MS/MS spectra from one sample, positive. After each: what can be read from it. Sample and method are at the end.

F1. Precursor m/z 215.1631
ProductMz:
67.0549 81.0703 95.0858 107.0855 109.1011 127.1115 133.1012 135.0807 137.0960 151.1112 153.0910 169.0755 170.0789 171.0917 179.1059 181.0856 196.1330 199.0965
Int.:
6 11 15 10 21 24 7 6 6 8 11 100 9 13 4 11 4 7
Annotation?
Tentative composition C12H23O3+. Eluted at 7.8 min.

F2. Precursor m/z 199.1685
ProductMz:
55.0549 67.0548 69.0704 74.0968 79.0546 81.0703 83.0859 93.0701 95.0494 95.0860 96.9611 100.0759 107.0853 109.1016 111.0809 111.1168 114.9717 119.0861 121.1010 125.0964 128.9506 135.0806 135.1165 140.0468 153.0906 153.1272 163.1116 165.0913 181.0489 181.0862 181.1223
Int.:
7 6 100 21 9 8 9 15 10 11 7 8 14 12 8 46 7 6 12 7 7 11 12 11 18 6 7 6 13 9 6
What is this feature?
C12H23O2+; most likely C12H22O2 as [M+H]+. No structure assigned. Confidence 0.83. Eluted at 7.8 min.
Peaks: 153.1272 C10H17O+ (loss of C2H6O); 135.1165 C10H15+ (loss of C2H8O2); 125.0964 C8H13O+ (loss of C4H10O); 121.1010 C9H13+ (loss of C3H10O2); 119.0861 C9H11+ (loss of C3H12O2); 111.1168 C8H15+ (loss of C4H8O2); 111.0809 C7H11O+ (loss of C5H12O); 109.1016 C8H13+ (loss of C4H10O2); 107.0853 C8H11+ (loss of C4H12O2); 95.0860 C7H11+; 95.0494 C6H7O+; 93.0701 C7H9+; 83.0859 C6H11+; 81.0703 C6H9+; 79.0546 C6H7+; 69.0704 C5H9+; 67.0548 C5H7+; 55.0549 C4H7+

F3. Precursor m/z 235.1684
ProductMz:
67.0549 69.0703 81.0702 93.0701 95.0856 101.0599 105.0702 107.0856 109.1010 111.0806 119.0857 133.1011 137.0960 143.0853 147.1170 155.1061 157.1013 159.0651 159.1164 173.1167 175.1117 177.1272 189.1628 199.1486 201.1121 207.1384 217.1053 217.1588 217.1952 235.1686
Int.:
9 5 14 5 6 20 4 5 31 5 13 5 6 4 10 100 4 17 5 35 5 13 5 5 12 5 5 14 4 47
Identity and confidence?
C15H23O2+; most likely C15H22O2 as [M+H]+. No structure assigned. Confidence 0.77. Eluted at 7.8 min.
Peaks: 235.1686 C15H23O2+ (precursor); 217.1588 C15H21O+ (loss of H2O); 207.1384 C13H19O2+ (loss of C2H4); 199.1486 C15H19+ (loss of 2 H2O); 189.1628 C14H21+ (loss of CH2O2); 177.1272 C12H17O+ (loss of C3H6O); 175.1117 C12H15O+ (loss of C3H8O); 159.1164 C12H15+ (loss of C3H8O2); 157.1013 C12H13+ (loss of C3H10O2); 155.1061 C9H15O2+ (loss of C6H8); 147.1170 C11H15+ (loss of C4H8O2); 137.0960 C9H13O+ (loss of C6H10O); 133.1011 C10H13+; 119.0857 C9H11+; 111.0806 C7H11O+; 109.1010 C8H13+; 107.0856 C8H11+; 105.0702 C8H9+; 101.0599 C5H9O2+; 95.0856 C7H11+; 93.0701 C7H9+; 81.0702 C6H9+; 69.0703 C5H9+; 67.0549 C5H7+

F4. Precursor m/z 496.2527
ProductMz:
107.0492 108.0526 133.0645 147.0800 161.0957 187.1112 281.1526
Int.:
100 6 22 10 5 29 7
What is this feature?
[M+NH4]+ of C25H34O9; a weak lead is OCC1OC(OC(CCc2ccc(O)cc2)CC(O)CCc2ccc(O)cc2)C(O)C(O)C1O or something close to it. Confidence 0.52. Eluted at 7.8 min.
Peaks: 187.1112 C13H15O+; 161.0957 C11H13O+; 147.0800 C10H11O+; 133.0645 C9H9O+; 107.0492 C7H7O+
Chance of each structure for C25H34O9 [M+NH4]+: OCC1OC(OC(CCc2ccc(O)cc2)CC(O)CCc2ccc(O)cc2)C(O)C(O)C1O 52%; OCC1OC(OC(CCc2ccc(O)cc2)C(O)CCCc2ccc(O)cc2)C(O)C(O)C1O 6%; not listed 42%

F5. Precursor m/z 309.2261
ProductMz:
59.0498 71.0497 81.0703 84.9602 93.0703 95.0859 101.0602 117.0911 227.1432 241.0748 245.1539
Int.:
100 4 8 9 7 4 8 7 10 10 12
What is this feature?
Candidate ion formulas, none certain: C15H33O6+ (59% of fragment height). By mass alone: 117.0911 C6H13O2+, 101.0602 C5H9O2+, 93.0703 C7H9+, 81.0703 C6H9+, 59.0498 C3H7O+. Eluted at 7.8 min.

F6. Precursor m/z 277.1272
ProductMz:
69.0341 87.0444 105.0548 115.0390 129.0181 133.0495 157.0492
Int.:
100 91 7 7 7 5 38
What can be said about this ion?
Likely Triethyl citrate, CCOC(=O)CC(O)(CC(=O)OCC)C(=O)OCC (C12H20O7, [M+H]+). Class: Carboxylic acids and derivatives. Confidence 0.80. Eluted at 7.8 min.
Peaks: 157.0492 C7H9O4+; 133.0495 C5H9O4+; 129.0181 C5H5O4+; 115.0390 C5H7O3+; 105.0548 C4H9O3+; 87.0444 C4H7O2+ (*CC(=O)OCC); 69.0341 C4H5O+
Chance of each structure for C12H20O7 [M+H]+: Triethyl citrate, CCOC(=O)CC(O)(CC(=O)OCC)C(=O)OCC 80%; 3R-[3R-(3R-Hydroxybutyryloxy)-butyryloxy)buteric acid, CC(O)CC(=O)OC(C)CC(=O)OC(C)CC(=O)O 6%; not listed 14%

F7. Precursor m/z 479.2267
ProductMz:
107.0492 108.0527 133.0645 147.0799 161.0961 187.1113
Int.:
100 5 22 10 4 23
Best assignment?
[M+H]+ of C25H34O9; a weak lead is OCC1OC(OC(CCc2ccc(O)cc2)CC(O)CCc2ccc(O)cc2)C(O)C(O)C1O or something close to it. Confidence 0.61. Eluted at 7.8 min.
Peaks: 187.1113 C13H15O+; 161.0961 C11H13O+; 147.0799 C10H11O+; 133.0645 C9H9O+; 107.0492 C7H7O+
Chance of each structure for C25H34O9 [M+H]+: OCC1OC(OC(CCc2ccc(O)cc2)CC(O)CCc2ccc(O)cc2)C(O)C(O)C1O 61%; OCC1OC(OC(CCCCc2ccc(O)c(O)c2)CCc2ccc(O)cc2)C(O)C(O)C1O 5%; not listed 34%

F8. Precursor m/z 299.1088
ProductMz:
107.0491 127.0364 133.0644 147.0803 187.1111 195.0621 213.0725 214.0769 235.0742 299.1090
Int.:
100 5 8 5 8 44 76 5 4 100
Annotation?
Tentatively 3R-[3R-(3R-Hydroxybutyryloxy)-butyryloxy)buteric acid, CC(O)CC(=O)OC(C)CC(=O)OC(C)CC(=O)O (C12H20O7, [M+Na]+). A better scan would help confirm this. Confidence 0.61. Eluted at 7.8 min.
Peaks: 299.1090 C12H20NaO7+ (precursor); 213.0725 C8H14NaO5+ (loss of C4H6O2); 195.0621 C8H12NaO4+; 147.0803 C10H11O+; 133.0644 C9H9O+; 127.0364 C4H8NaO3+; 107.0491 C7H7O+
Chance of each structure for C12H20O7 [M+Na]+: 3R-[3R-(3R-Hydroxybutyryloxy)-butyryloxy)buteric acid, CC(O)CC(=O)OC(C)CC(=O)OC(C)CC(=O)O 61%; not listed 39%

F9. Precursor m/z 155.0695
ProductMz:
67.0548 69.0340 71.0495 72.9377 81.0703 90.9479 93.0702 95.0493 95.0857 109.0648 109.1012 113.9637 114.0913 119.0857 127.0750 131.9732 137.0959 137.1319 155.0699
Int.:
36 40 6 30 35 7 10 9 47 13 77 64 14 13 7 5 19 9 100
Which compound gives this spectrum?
Ion formula C8H11O3+; adduct and structure open. A better scan would help confirm this. Eluted at 7.8 min.

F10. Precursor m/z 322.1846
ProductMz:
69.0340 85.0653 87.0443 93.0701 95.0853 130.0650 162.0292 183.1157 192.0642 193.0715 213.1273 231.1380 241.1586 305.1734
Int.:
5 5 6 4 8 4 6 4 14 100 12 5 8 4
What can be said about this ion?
Ion formula C14H28NO7+; adduct and structure open. A better scan would help confirm this. Eluted at 7.8 min.

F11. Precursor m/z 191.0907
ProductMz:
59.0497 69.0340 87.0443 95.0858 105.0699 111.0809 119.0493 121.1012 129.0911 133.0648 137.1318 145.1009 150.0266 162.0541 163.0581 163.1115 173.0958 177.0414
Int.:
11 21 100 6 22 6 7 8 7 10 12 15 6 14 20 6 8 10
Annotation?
C8H15O5+; most likely C8H14O5 as [M+H]+. No structure assigned. Confidence 0.79. Eluted at 7.8 min.
Peaks: 129.0911 C7H13O2+ (loss of CH2O3); 119.0493 C8H7O+ (loss of H8O4); 111.0809 C7H11O+ (loss of CH4O4); 95.0858 C7H11+ (loss of CH4O5); 87.0443 C4H7O2+; 69.0340 C4H5O+; 59.0497 C3H7O+
Chance of each structure for C8H14O5 [M+H]+: CC(O)CC(=O)OC(C)CC(=O)O 14%; 2,3,4-trihydroxybutyl 2-methylprop-2-enoate, C=C(C)C(=O)OCC(O)C(O)CO 6%; Diethylene glycol diacetate, CC(=O)OCCOCCOC(C)=O 5%; not listed 75%

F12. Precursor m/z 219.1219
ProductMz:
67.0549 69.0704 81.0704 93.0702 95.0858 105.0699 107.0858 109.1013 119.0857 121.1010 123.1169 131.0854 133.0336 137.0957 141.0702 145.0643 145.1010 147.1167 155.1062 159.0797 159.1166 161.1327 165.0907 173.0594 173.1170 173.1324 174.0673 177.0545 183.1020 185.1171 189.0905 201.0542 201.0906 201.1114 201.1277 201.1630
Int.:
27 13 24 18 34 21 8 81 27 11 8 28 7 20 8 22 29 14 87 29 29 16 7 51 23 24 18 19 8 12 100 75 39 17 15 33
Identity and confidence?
Ion formula C10H19O5+; adduct and structure open. Eluted at 7.8 min.

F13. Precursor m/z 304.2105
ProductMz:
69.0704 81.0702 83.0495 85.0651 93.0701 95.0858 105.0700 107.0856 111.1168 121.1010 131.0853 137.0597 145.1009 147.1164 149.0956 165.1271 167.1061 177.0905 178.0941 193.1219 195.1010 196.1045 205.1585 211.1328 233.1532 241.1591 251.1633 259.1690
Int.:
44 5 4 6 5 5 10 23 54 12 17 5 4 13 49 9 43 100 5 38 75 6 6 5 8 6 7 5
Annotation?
C15H30NO5+; most likely C15H26O5 as [M+NH4]+. No structure assigned. Confidence 0.97. Eluted at 7.8 min.
Peaks: 251.1633 C15H23O3+ (loss of 2 H2O + NH3); 233.1532 C15H21O2+ (loss of H9NO3); 211.1328 C12H19O3+ (loss of C3H11NO2); 205.1585 C14H21O+ (loss of CH9NO4); 193.1219 C12H17O2+; 167.1061 C10H15O2+; 165.1271 C11H17O+; 149.0956 C10H13O+; 147.1164 C11H15+; 145.1009 C11H13+; 137.0597 C8H9O2+; 131.0853 C10H11+; 121.1010 C9H13+; 111.1168 C8H15+; 107.0856 C8H11+; 105.0700 C8H9+; 95.0858 C7H11+; 93.0701 C7H9+; 85.0651 C5H9O+; 83.0495 C5H7O+; 81.0702 C6H9+; 69.0704 C5H9+

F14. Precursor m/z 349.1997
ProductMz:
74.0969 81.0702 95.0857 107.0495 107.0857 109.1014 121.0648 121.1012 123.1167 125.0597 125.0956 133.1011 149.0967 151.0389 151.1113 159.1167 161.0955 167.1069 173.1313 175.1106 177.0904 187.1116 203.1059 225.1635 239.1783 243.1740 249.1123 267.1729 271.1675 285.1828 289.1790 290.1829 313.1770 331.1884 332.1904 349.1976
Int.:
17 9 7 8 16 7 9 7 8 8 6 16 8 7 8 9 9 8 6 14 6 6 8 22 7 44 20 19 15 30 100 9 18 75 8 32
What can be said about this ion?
C20H29O5+; most likely C20H28O5 as [M+H]+. No structure assigned. Confidence 0.81. Eluted at 7.8 min.
Peaks: 349.1976 C20H29O5+ (precursor); 289.1790 C18H25O3+ (loss of C2H4O2); 267.1729 C19H23O+ (loss of CH6O4); 249.1123 C14H17O4+; 243.1740 C17H23O+; 239.1783 C18H23+; 225.1635 C17H21+; 203.1059 C13H15O2+; 187.1116 C13H15O+; 177.0904 C11H13O2+; 175.1106 C12H15O+; 173.1313 C13H17+; 167.1069 C10H15O2+; 161.0955 C11H13O+; 159.1167 C12H15+; 151.1113 C10H15O+; 151.0389 C8H7O3+; 149.0967 C10H13O+; 133.1011 C10H13+; 125.0956 C8H13O+; 125.0597 C7H9O2+; 123.1167 C9H15+; 121.1012 C9H13+; 121.0648 C8H9O+; 109.1014 C8H13+; 107.0857 C8H11+; 107.0495 C7H7O+; 95.0857 C7H11+; 81.0702 C6H9+
Chance of each structure for C20H28O5 [M+H]+: CC(=O)OC1CCC2(C)C(C1)CC1OC3OC(=O)C4(C)CCC2C1C34 5%; Gibberellin A53, C=C1CC23CC1(O)CCC2C1(C)CCCC(C)(C(=O)O)C1C3C(=O)O 5%; not listed 90%

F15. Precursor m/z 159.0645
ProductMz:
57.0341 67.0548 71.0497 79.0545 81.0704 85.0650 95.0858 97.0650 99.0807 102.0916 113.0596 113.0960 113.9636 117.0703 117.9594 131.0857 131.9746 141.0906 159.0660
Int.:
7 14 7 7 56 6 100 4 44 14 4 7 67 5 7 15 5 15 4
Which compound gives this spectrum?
Ion formula C7H11O4+; adduct and structure open. A better scan would help confirm this. Eluted at 7.8 min.

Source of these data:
Listed for the study as a whole: Bacteria, Fungi
Mass spectrometer: Q Exactive Plus
Study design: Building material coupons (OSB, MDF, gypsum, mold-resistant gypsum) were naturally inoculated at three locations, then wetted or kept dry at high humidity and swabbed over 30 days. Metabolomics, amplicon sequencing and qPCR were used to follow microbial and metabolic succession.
Material: building material coupon swab
Setting: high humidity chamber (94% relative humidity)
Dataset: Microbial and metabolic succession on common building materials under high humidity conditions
